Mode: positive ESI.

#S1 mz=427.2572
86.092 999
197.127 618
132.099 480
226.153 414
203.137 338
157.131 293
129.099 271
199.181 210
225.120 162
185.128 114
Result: C20H35N4O6+; most likely C20H34N4O6 as [M+H]+. No structure assigned. Elutes at 4.3 min.

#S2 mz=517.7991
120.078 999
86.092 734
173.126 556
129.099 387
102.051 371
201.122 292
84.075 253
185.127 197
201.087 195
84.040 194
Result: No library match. No confident formula. Elutes at 4.3 min.

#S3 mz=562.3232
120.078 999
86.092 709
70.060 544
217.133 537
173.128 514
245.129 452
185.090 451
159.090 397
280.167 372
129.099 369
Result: Ion formula probably C28H44N5O7+. This scan alone may not settle the call. Elutes at 4.3 min.
Peak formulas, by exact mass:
m/z 245.129 C14H17N2O2+
m/z 217.133 C13H17N2O+
m/z 185.090 C6H11N5O2+•
m/z 173.128 C8H17N2O2+
m/z 159.090 C10H11N2+

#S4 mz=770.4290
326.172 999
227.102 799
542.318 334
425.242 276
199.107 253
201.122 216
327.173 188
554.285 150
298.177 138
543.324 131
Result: C35H60N7O12+; most likely C35H59N7O12 as [M+H]+. No structure assigned. Elutes at 4.3 min.
Peak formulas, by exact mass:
m/z 425.242 C25H33N2O4+
m/z 199.107 C9H15N2O3+

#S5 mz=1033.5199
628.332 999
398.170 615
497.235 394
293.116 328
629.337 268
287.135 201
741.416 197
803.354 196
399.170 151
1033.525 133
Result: Ion formula probably C47H73N10O16+. Elutes at 4.4 min.

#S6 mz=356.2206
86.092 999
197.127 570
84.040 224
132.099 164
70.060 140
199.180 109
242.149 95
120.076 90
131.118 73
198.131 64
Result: Ion formula probably C17H30N3O5+. This scan alone may not settle the call. Much of the strong signal is not assigned to this ion. Elutes at 4.2 min.

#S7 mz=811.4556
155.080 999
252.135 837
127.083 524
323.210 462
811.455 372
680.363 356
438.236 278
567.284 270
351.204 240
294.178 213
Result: Ion formula probably C37H63N8O12+. Another ion of the same compound would help confirm this. Elutes at 4.3 min.
Peak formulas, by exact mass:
m/z 811.455 C37H63N8O12+ (precursor)
m/z 323.210 C21H27N2O+
m/z 155.080 C5H9N5O+•

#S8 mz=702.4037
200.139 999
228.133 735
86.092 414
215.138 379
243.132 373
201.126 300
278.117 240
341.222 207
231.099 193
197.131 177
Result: C31H56N7O11+; most likely C31H55N7O11 as [M+H]+. No structure assigned. Class: Carboxylic acids and derivatives. Elutes at 4.3 min.
Peak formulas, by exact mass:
m/z 341.222 C21H29N2O2+
m/z 278.117 C18H16NO2+
m/z 243.132 C11H19N2O4+
m/z 231.099 C10H11N6O+
m/z 228.133 C10H18N3O3+
m/z 200.139 C9H18N3O2+
m/z 197.131 C15H17+

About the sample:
Organism: Homo sapiens
Acquired on: maXis
Method: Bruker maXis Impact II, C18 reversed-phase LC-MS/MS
Material: sputum
Extract: ethyl acetate and methanol
Clinical group: cystic fibrosis
Project: Longitudinal CF Sputum Samples
